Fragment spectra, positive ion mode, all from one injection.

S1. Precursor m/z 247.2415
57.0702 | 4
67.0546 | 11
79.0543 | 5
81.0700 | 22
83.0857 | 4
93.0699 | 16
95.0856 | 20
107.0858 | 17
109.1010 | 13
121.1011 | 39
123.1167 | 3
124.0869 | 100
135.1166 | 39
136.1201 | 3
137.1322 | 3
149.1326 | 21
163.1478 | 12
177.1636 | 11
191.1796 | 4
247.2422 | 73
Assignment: Composition C18H31+; not identified further. (p = 1.00). Eluted at 7.8 min.
Possible structures (probability): 16% octadeca-7,9,12-trien-6-ol, CCCCCC=CCC=CC=CC(O)CCCCC as [M+H-H2O]+; 8% octadeca-9,12,15-trien-8-ol, CCC=CCC=CCC=CC(O)CCCCCCC as [M+H-H2O]+; 6% octadeca-3,6,9,12-tetraene, CCC=CCC=CCC=CCC=CCCCCC as [M+H]+; 70% other
Peak assignments: 247.2422 C18H31+ precursor; 191.1796 C14H23+ (C4H8 lost); 177.1636 C13H21+ (C5H10 lost); 163.1478 C12H19+ (C6H12 lost); 149.1326 C11H17+ (C7H14 lost); 135.1166 C10H15+; 121.1011 C9H13+; 109.1010 C8H13+; 107.0858 C8H11+; 95.0856 C7H11+; 93.0699 C7H9+; 81.0700 C6H9+; 79.0543 C6H7+; 67.0546 C5H7+; 57.0702 C4H9+

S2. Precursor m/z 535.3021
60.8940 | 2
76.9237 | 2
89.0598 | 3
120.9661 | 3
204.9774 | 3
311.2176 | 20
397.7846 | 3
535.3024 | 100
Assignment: Best ion formula, uncertain: C31H44NaO6+. Another ion of the same compound would help confirm this. (p = 0.69). Eluted at 7.9 min.
Peak assignments: 535.3024 C31H44NaO6+ precursor; 311.2176 C16H32NaO4+

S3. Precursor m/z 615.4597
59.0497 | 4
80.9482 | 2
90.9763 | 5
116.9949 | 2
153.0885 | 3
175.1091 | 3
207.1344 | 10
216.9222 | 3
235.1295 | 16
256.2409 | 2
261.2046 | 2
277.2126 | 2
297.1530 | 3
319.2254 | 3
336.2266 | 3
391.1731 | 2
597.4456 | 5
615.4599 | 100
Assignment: Best ion formula, uncertain: C36H64NaO6+. (p = 0.61). Eluted at 8.1 min.
Peak assignments: 615.4599 C36H64NaO6+ precursor; 597.4456 C36H62NaO5+ (H2O lost); 277.2126 C16H30NaO2+; 261.2046 C14H29O4+; 235.1295 C12H20NaO3+; 207.1344 C11H20NaO2+; 175.1091 C10H16NaO+; 153.0885 C7H14NaO2+; 59.0497 C3H7O+

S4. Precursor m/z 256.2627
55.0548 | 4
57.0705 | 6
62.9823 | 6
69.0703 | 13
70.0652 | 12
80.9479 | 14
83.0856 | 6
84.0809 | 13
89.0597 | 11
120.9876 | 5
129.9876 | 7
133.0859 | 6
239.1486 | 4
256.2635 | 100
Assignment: Best ion formula, uncertain: C16H34NO+. This scan alone may not settle the call. (p = 0.88). Eluted at 8.3 min.
Peak assignments: 256.2635 C16H34NO+ precursor; 84.0809 C5H10N+; 83.0856 C6H11+; 70.0652 C4H8N+; 69.0703 C5H9+; 57.0705 C4H9+; 55.0548 C4H7+

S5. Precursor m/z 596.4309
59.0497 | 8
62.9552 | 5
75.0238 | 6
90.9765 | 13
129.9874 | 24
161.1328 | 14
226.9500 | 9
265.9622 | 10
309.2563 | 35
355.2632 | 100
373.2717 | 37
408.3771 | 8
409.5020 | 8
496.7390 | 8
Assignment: Low-mass fragments fit 161.1328 C12H17+, 59.0497 C3H7O+. Eluted at 8.4 min.

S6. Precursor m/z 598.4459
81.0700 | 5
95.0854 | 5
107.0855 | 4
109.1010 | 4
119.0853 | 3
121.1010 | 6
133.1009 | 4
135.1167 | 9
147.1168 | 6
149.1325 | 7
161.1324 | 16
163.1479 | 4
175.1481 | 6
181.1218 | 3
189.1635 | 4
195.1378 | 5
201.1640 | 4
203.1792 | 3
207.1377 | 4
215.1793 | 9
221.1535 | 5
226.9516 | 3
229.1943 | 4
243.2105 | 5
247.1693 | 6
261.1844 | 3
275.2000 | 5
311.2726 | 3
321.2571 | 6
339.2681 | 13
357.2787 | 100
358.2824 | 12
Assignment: Likely formula C37H56O5 ([M+NH4]+, ion C37H60NO5+). (p = 0.75). Eluted at 8.5 min.
Peak assignments: 357.2787 C24H37O2+; 339.2681 C24H35O+; 321.2571 C24H33+; 275.2000 C18H27O2+; 247.1693 C16H23O2+; 243.2105 C18H27+; 229.1943 C17H25+; 221.1535 C14H21O2+; 215.1793 C16H23+; 207.1377 C13H19O2+; 201.1640 C15H21+; 195.1378 C12H19O2+; 175.1481 C13H19+; 163.1479 C12H19+; 161.1324 C12H17+; 149.1325 C11H17+; 147.1168 C11H15+; 135.1167 C10H15+; 121.1010 C9H13+; 95.0854 C7H11+; 81.0700 C6H9+

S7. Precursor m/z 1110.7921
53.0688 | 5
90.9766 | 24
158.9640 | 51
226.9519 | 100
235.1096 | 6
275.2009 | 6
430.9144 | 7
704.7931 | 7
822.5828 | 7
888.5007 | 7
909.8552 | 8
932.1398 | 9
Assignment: Reads as salt cluster ion (C16H12O28F6Na15+). (p = 0.89). Eluted at 8.6 min.

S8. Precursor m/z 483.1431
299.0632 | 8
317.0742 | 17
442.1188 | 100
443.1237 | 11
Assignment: Best ion formula, uncertain: C22H22F2N4NaO5+. Another ion of the same compound would help confirm this. (p = 0.87). Eluted at 8.7 min.

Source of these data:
Organism: Homo sapiens
Instrument: Q Exactive
Method: C18 RP UHPLC positive, Q Exactive
Material: stool
Treatment: stored dry (no buffer)
Project: Neurogerm Core buffer-stored samples.
